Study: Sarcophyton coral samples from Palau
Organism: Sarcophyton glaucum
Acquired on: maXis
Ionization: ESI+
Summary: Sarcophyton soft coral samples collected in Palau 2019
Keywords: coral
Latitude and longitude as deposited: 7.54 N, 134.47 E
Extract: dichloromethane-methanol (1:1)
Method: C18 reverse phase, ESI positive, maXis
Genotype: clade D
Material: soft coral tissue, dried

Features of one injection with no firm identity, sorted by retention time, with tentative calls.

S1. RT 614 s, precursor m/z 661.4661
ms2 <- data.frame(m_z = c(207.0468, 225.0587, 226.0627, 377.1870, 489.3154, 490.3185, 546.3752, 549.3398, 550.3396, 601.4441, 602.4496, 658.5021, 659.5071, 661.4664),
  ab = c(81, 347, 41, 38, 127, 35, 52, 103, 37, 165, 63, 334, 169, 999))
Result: Tentative composition C37H66NaO8+.

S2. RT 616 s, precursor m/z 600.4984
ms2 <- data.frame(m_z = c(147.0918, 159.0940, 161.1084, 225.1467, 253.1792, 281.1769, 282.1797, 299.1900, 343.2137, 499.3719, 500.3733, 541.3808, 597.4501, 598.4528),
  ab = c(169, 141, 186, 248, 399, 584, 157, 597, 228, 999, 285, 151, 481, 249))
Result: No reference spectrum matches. No formula scored well.

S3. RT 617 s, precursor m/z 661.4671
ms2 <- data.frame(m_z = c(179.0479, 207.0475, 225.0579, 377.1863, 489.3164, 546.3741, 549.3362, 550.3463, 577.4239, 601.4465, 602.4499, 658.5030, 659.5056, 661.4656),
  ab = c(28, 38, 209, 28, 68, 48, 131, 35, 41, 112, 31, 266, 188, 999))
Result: Tentative composition C37H66NaO8+.

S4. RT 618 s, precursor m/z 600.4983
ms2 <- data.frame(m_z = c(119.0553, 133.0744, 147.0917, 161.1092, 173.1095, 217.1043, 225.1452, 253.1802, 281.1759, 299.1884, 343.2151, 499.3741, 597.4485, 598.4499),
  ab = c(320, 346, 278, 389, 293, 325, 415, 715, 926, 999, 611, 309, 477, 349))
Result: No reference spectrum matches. No formula scored well.

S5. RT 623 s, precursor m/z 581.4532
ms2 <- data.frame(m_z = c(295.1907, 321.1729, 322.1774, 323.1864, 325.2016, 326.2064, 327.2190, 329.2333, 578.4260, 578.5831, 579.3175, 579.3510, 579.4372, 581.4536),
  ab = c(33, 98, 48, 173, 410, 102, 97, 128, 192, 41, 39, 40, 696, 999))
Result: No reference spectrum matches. Tentative formulas, best first: C33H61N2O6+ (score 0.54, explains 54%). Under C33H61N2O6+: fragments: 329.2333 C18H33O5+, 325.2016 C18H29O5+, 323.1864 C18H27O5+, 295.1907 C17H27O4+.

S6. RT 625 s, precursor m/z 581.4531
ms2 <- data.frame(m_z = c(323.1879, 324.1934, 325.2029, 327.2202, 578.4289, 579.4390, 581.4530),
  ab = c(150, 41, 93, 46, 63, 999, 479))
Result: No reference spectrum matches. Tentative formulas, best first: C33H61N2O6+ (score 0.31, explains 45%).

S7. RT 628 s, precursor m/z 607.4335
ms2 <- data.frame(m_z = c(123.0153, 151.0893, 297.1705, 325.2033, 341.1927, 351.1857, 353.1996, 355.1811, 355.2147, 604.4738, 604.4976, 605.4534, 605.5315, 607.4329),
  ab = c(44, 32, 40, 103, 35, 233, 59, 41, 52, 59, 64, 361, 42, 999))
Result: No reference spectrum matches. No formula scored well.

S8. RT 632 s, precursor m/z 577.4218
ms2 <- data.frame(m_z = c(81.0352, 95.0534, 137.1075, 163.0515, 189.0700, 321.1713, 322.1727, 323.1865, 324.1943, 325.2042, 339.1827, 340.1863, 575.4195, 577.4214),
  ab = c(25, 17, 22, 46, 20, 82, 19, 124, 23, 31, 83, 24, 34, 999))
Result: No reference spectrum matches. No formula scored well. Low-mass fragments fit 137.1075 C8H13N2+.

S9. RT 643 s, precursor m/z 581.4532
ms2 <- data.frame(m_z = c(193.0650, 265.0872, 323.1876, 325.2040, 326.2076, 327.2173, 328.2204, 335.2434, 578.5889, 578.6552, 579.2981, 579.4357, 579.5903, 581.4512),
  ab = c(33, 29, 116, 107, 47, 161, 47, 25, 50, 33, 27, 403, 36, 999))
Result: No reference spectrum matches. Tentative formulas, best first: C33H61N2O6+ (score 0.10, explains 39%).

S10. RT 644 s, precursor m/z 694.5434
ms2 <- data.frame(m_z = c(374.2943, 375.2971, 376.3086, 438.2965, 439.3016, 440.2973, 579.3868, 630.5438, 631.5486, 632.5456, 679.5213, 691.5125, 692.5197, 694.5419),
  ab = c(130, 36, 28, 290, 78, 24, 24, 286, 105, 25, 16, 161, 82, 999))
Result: Reads as inorganic or metal-containing ion. This scan alone may not settle the call.

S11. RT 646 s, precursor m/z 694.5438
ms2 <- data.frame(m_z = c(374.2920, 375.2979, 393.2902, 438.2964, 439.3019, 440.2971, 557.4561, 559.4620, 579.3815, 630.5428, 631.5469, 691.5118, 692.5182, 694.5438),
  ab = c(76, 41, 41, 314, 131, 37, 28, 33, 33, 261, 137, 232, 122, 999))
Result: Reads as inorganic or metal-containing ion. This scan alone may not settle the call.

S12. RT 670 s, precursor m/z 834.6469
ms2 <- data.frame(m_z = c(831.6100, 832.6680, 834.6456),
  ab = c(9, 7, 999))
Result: Tentative composition C47H89NNaO9+. This ion alone may not settle the call.

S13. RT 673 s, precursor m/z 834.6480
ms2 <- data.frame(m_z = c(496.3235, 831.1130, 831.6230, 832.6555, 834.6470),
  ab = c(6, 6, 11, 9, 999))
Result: Tentative composition C47H89NNaO9+. This ion alone may not settle the call.

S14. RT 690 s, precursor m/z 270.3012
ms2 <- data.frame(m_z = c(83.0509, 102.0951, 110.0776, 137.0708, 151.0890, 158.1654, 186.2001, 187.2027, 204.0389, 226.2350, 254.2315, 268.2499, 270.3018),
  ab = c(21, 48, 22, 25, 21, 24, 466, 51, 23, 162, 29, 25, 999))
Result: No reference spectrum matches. No formula scored well.

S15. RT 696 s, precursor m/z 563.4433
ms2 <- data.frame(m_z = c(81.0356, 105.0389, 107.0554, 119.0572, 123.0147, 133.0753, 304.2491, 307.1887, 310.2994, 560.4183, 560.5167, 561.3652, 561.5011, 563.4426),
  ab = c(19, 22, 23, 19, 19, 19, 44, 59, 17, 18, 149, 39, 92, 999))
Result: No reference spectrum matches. No formula scored well.
